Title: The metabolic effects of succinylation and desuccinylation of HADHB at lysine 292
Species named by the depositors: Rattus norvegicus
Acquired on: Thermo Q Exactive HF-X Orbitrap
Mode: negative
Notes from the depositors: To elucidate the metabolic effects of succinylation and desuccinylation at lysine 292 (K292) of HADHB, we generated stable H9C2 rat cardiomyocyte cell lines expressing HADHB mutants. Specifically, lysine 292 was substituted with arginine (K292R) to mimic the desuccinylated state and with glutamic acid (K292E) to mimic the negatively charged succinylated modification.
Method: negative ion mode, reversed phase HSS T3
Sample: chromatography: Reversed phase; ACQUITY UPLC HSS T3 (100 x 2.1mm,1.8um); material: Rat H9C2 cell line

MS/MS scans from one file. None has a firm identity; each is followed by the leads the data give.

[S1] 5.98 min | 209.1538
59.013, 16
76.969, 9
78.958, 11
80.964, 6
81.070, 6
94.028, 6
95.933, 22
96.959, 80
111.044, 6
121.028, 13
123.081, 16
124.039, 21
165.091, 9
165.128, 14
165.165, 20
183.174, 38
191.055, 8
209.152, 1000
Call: Ion formula probably C13H21O2-. Possibly formed in the source.

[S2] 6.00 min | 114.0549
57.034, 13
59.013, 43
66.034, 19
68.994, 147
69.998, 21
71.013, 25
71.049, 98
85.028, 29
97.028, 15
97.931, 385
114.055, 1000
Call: Likely formula C5H9NO2 ([M-H]-, ion C5H8NO2-).

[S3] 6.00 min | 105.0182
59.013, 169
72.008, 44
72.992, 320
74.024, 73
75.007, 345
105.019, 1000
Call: Ion formula probably C3H5O4-. Confidence 0.85.
Fragment ions: 59.013 = C2H3O2- | 72.992 = C2HO3- | 75.007 = C2H3O3- | 105.019 = precursor

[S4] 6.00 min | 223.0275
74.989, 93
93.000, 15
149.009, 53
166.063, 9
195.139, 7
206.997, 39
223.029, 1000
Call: Candidate ion formulas, none certain: C8H7N4O2S-, score 0.29.

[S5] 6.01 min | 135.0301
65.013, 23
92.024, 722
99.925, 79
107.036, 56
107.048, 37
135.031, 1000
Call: Likely formula C5H4N4O ([M-H]-, ion C5H3N4O-). Class: Imidazopyrimidines. A better scan would help confirm this. Confidence 0.91.
Structure candidates for C5H4N4O [M-H]-, most likely first: Hypoxanthine, Oc1ncnc2nc[nH]c12, p=23% | Allopurinol, Oc1ncnc2n[nH]cc12, p=14% | 2-Hydroxypurine, O=c1ncc2[nH]cnc2[nH]1, p=4% | none of these, p=59%
Fragment ions: 92.024 = C4H2N3- | 107.036 = C4H3N4- | 135.031 = precursor

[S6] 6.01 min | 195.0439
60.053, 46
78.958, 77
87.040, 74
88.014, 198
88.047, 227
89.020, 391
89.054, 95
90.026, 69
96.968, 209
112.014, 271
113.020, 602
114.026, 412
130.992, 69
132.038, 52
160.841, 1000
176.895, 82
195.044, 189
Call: Ion formula probably C5H11N2O4S-. The call may need more than this one scan. Much of the strong signal is not assigned to this ion.

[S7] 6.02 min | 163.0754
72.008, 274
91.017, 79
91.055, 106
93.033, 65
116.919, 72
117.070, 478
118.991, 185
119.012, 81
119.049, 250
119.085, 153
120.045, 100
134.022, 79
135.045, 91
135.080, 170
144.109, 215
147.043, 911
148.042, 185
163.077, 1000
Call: Losses from the precursor: CO to 135.080, C2H4 to 135.045, CO2 to 119.085, CH2O2 to 117.070. Low-mass fragments fit 117.070 C9H9-, 91.055 C7H7-.

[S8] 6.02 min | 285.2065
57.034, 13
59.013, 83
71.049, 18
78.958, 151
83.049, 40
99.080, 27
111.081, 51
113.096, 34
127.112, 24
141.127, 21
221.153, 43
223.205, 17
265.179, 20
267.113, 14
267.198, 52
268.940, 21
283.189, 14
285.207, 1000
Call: Low-mass fragments fit 59.013 C2H3O2-, 57.034 C3H5O-.

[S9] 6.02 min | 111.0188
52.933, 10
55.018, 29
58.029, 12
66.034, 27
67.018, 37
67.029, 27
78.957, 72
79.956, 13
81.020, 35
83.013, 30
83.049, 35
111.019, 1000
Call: Likely formula C4H4N2O2 ([M-H]-, ion C4H3N2O2-).

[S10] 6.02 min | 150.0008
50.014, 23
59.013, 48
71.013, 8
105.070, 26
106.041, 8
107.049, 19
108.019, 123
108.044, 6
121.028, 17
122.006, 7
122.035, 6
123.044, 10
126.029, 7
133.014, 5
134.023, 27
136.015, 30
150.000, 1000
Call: Unassigned.

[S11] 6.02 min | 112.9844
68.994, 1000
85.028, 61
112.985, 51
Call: [M-H]- of C2HF3O2, probably Trifluoroacetic acid, O=C(O)C(F)(F)F. Confidence 0.82.
Structure candidates for C2HF3O2 [M-H]-, most likely first: Trifluoroacetic acid, O=C(O)C(F)(F)F, p=82% | none of these, p=18%
Fragment ions: 68.994 = CF3- | 112.985 = precursor

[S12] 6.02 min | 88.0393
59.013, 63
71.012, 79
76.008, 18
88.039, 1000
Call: Likely formula C3H7NO2 ([M-H]-, ion C3H6NO2-). Confidence 0.87.
Fragment ions: 59.013 = C2H3O2- | 71.012 = C3H3O2- | 88.039 = precursor

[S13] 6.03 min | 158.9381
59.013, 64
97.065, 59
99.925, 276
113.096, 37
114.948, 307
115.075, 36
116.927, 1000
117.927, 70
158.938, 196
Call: Reads as iron adduct ion (FeC3H3O4-). Confidence 0.95.

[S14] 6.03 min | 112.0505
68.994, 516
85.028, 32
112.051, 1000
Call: Ion formula probably C4H6N3O-.

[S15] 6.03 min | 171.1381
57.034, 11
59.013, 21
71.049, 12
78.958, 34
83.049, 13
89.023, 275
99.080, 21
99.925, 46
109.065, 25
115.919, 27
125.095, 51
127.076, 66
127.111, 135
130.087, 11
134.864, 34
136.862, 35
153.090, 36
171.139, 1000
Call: Likely formula C10H20O2 ([M-H]-, ion C10H19O2-).

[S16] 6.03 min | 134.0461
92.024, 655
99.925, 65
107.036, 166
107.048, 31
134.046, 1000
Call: Ion formula probably C4H8NO4-. This ion alone may not settle the call.

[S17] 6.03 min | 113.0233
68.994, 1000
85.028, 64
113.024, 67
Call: Likely formula C5H6O3 ([M-H]-, ion C5H5O3-). Much of the strong signal is not assigned to this ion.

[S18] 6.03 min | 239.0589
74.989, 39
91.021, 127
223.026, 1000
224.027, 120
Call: Candidate ion formulas, none certain: C9H11N4O2S-, score 0.63; C8H15O6S-, score 0.08. If right, neutral C9H12N4O2S, [M-H]-. Under C9H11N4O2S-: fragments: 223.026 C8H7N4O2S-, 91.021 C3H7OS-.

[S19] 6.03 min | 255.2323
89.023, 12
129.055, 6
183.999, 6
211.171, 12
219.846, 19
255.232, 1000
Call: Ion formula probably C16H31O2-.

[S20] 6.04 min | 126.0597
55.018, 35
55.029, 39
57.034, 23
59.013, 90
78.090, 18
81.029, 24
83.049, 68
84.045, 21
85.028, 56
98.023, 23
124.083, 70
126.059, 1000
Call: Not annotated.

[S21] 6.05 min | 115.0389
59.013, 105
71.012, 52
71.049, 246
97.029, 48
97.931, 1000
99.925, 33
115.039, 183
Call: Likely formula C5H8O3 ([M-H]-, ion C5H7O3-).

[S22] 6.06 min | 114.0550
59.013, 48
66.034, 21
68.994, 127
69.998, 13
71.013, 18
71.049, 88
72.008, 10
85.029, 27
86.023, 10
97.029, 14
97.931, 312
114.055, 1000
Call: Likely formula C5H9NO2 ([M-H]-, ion C5H8NO2-).

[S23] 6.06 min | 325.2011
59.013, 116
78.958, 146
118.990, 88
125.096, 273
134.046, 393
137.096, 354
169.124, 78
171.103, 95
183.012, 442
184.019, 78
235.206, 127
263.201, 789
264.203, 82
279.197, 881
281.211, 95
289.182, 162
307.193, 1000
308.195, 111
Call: Low-mass fragments fit 59.013 C2H3O2-.

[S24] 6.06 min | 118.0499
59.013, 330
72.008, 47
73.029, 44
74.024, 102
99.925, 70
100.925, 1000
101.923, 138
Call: Likely formula C4H9NO3 ([M-H]-, ion C4H8NO3-).

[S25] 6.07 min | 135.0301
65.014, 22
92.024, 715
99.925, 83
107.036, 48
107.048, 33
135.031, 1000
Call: Likely formula C5H4N4O ([M-H]-, ion C5H3N4O-). Confidence 0.90.
Structure candidates for C5H4N4O [M-H]-, most likely first: Allopurinol, Oc1ncnc2n[nH]cc12, p=24% | none of these, p=76%
Fragment ions: 92.024 = C4H2N3- | 107.036 = C4H3N4- | 135.031 = precursor
